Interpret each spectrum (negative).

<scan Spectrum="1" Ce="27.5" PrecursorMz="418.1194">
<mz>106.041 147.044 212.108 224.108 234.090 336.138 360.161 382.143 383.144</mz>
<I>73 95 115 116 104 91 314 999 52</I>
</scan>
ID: Losses from the precursor: HCl to 382.143. Small ions: 106.041 C5H4N3-.

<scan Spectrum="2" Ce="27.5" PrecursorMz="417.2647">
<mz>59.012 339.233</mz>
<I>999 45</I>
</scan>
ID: C25H37O5-; most likely C25H38O5 as [M-H]-. No structure assigned.

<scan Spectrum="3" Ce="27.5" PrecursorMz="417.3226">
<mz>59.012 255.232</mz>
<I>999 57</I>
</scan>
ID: Tentative composition C23H45O6-.

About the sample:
Organism listed for the study: Marchantia polymorpha
Mass spectrometer: Q Exactive
Dataset: Reference metabolome of Marchantia polymorpha, several tissues, redundant spectra removed
